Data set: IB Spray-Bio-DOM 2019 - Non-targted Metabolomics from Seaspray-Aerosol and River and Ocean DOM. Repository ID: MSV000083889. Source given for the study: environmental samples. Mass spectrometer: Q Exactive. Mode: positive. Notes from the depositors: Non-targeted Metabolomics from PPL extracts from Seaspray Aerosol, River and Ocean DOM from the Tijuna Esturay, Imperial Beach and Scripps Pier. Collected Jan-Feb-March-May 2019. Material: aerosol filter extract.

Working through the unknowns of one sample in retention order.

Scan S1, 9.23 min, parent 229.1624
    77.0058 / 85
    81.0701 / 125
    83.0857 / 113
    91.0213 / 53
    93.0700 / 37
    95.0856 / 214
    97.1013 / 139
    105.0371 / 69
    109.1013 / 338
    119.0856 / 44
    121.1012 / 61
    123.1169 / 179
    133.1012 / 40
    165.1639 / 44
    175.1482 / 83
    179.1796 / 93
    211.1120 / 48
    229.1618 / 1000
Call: Assigned ions: 109.1013 C8H13+, 95.0856 C7H11+. Best ion formula, uncertain: C13H25OS+. Estimated probability 0.67.

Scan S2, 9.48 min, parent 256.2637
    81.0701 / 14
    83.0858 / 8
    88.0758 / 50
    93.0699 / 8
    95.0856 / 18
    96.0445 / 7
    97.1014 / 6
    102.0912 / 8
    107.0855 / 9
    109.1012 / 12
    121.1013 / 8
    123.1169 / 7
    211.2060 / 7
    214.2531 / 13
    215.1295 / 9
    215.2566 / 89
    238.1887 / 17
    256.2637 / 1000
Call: Mass differences fit C2H2O to 214.2531. Peaks explained: 95.0856 C7H11+, 88.0758 C4H10NO+, 81.0701 C6H9+. Best ion formula, uncertain: C16H34NO+. Estimated probability 0.68.

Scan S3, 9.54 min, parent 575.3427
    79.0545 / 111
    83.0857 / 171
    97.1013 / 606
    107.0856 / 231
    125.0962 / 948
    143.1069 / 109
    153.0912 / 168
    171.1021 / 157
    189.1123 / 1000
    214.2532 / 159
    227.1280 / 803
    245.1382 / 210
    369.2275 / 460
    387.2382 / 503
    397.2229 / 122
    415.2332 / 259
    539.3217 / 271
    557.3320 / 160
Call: Mass differences fit H2O to 557.3320, 2 H2O to 539.3217. Best ion formula, uncertain: C29H51O11+.

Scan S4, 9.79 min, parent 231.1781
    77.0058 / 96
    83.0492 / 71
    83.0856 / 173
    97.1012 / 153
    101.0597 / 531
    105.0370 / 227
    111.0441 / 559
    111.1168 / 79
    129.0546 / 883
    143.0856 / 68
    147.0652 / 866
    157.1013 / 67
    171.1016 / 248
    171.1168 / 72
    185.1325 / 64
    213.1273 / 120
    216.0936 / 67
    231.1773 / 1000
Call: The ion is C13H27OS+. This scan alone may not settle the call. Some main peaks are unassigned, so the spectrum may be mixed.

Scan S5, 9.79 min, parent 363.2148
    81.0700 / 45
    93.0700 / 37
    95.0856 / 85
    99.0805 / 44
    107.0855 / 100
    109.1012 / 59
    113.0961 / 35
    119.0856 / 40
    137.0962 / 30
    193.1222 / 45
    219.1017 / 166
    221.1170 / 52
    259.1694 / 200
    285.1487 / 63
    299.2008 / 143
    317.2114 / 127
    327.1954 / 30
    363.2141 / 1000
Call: Best ion formula, uncertain: C19H32NaO5+. This ion alone may not settle the call. Estimated probability 0.89.

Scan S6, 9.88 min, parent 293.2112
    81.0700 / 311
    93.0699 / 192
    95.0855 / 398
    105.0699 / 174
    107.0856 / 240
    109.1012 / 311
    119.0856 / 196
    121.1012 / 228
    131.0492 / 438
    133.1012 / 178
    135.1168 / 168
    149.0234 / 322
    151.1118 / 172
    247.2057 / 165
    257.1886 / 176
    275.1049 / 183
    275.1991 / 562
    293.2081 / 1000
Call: Mass differences fit CH2O2 to 247.2057. Fragments with one fitting formula: 133.1012 C10H13+, 119.0856 C9H11+, 109.1012 C8H13+, 107.0856 C8H11+, 105.0699 C8H9+, 95.0855 C7H11+, 93.0699 C7H9+, 81.0700 C6H9+.

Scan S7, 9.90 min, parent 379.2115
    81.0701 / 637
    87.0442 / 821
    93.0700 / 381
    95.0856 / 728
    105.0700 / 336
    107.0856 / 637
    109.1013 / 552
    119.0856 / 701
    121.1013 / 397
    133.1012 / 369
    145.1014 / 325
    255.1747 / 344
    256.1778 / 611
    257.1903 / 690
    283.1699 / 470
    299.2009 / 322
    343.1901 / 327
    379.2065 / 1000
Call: Mass differences fit 2 H2O to 343.1901. Ranked ion formulas (unconfirmed): C21H31O6+ 0.81. Under C21H31O6+: fragments: 95.0856 C7H11+, 87.0442 C4H7O2+.

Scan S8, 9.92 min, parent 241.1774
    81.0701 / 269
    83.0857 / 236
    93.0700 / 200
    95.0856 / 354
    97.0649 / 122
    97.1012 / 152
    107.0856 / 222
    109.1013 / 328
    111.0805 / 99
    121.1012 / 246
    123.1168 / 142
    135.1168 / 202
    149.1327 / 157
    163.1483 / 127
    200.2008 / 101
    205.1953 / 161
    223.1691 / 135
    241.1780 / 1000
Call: Ion C12H26NaO3+, likely [M+Na]+ of C12H26O3; structure open. Likely class: Organooxygen compounds. This ion alone may not settle the call. Estimated probability 0.88.

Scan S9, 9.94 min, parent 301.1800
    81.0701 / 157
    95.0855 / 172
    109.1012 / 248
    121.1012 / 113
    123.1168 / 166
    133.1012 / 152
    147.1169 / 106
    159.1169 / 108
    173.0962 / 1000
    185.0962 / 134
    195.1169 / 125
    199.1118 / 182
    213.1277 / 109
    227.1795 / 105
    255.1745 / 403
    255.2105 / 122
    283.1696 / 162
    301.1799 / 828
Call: Mass differences fit H2O to 283.1696, CH2O2 to 255.1745, C2H2O3 to 227.1795. Main product ions: 255.1745 C18H23O+, 173.0962 C12H13O+. Tentatively Angustanoic acid G, CC(=O)c1ccc2c(c1)CCC1C(C)(C(=O)O)CCCC21C or a related isomer (C19H24O3, [M+H]+). Estimated probability 0.50.
Possible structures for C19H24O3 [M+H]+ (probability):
Angustanoic acid G, CC(=O)c1ccc2c(c1)CCC1C(C)(C(=O)O)CCCC21C: 39%
COC(=O)C1(C)CCCC2(C)c3cc(C)ccc3C(=O)CC12: 6%
not listed: 55%

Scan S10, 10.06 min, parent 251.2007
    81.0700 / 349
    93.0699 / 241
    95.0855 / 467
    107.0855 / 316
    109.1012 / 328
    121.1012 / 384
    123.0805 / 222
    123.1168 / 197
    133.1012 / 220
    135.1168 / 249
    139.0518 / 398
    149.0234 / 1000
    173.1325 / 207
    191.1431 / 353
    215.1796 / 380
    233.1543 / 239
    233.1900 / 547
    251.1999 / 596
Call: Mass differences fit H2O to 233.1900, 2 H2O to 215.1796. Main product ions: 233.1900 C16H25O+, 95.0855 C7H11+. The ion is C16H27O2+. Estimated probability 1.00.

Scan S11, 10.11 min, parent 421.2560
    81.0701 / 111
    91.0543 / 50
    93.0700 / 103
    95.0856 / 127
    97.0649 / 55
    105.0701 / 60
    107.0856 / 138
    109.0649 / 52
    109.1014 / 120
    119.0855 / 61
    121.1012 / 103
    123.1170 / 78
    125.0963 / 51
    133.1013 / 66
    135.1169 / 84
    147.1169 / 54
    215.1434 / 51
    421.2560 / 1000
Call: Best ion formula, uncertain: C22H38NaO6+. This ion alone may not settle the call. Estimated probability 0.88.

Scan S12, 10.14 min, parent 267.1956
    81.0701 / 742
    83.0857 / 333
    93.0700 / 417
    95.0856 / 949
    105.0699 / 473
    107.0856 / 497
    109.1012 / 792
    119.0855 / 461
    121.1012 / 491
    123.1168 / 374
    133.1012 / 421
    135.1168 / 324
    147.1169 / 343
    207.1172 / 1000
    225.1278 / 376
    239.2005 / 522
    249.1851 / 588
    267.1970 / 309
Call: Mass differences fit H2O to 249.1851, CO to 239.2005. Peaks explained: 109.1012 C8H13+, 95.0856 C7H11+. The ion is C16H27O3+. Estimated probability 0.97.
Possible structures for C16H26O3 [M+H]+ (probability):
3-[(E)-dodec-1-enyl]oxolane-2,5-dione, CCCCCCCCCCC=CC1CC(=O)OC1=O: 5%
CCC(=CCCC(C)=CC(=O)O)CCC1OC1(C)C: 3%
not listed: 92%

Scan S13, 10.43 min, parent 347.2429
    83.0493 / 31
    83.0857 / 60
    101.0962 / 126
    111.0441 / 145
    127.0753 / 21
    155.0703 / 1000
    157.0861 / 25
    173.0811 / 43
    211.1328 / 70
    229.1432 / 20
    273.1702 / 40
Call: Main product ions: 155.0703 C8H11O3+, 111.0441 C6H7O2+, 101.0962 C6H13O+, 83.0857 C6H11+. [M+H]+ of C18H34O6; best candidate, uncertain: bis(2-butoxyethyl) hexanedioate, CCCCOCCOC(=O)CCCCC(=O)OCCOCCCC. Estimated probability 0.54.
Possible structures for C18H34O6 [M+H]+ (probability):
bis(2-butoxyethyl) hexanedioate, CCCCOCCOC(=O)CCCCC(=O)OCCOCCCC: 54%
bis(2-butan-2-yloxyethyl) hexanedioate, CCC(C)OCCOC(=O)CCCCC(=O)OCCOC(C)CC: 4%
6-O-[2-(2-butoxyethoxy)ethyl] 1-O-butyl hexanedioate, CCCCOCCOCCOC(=O)CCCCC(=O)OCCCC: 3%
not listed: 39%

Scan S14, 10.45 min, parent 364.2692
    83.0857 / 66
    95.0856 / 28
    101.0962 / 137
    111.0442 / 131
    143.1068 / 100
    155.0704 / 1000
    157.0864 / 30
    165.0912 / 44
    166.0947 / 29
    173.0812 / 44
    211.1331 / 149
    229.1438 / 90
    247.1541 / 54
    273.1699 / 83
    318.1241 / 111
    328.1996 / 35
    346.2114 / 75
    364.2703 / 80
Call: Main product ions: 247.1541 C12H23O5+, 155.0704 C8H11O3+, 143.1068 C8H15O2+, 111.0442 C6H7O2+, 101.0962 C6H13O+, 83.0857 C6H11+. Ion C18H38NO6+, likely [M+NH4]+ of C18H34O6; structure open. Estimated probability 0.95.
Possible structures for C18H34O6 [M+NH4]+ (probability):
bis(2-butoxyethyl) hexanedioate, CCCCOCCOC(=O)CCCCC(=O)OCCOCCCC: 30%
CCCCOCCOC(=O)C(CCC)C(=O)OCCOCCCC (in silico): 5%
7-butoxy-5-(2-butoxyethoxycarbonyl)heptanoic acid, CCCCOCCOC(=O)C(CCCC(=O)O)CCOCCCC: 3%
not listed: 62%

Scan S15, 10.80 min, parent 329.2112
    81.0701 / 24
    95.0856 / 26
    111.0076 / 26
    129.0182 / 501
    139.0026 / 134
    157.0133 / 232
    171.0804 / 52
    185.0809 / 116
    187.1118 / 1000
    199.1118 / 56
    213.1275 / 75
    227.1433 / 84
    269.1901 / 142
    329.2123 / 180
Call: Mass differences fit C2H4O2 to 269.1901. Fragments: 269.1901 C19H25O+, 227.1433 C16H19O+, 213.1275 C15H17O+, 199.1118 C14H15O+, 187.1118 C13H15O+, 171.0804 C12H11O+. Tentatively methyl 7-oxodehydroabietate, COC(=O)C1(C)CCCC2(C)c3ccc(C(C)C)cc3C(=O)CC12 or a related isomer (C21H28O3, [M+H]+). Estimated probability 0.51.
Possible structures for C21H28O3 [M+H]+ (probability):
methyl 7-oxodehydroabietate, COC(=O)C1(C)CCCC2(C)c3ccc(C(C)C)cc3C(=O)CC12: 33%
COC(=O)C1(C)CCCC2(C)c3cc(O)c(C(C)C)cc3C=CC12: 8%
C=C(C)c1cc(O)cc2c1CCC1C(C)(C(=O)OC)CCCC21C: 5%
Cc1c(C(C)C)ccc2c1C(=O)CC1C(C)(C(=O)O)CCCC21C: 4%
not listed: 50%
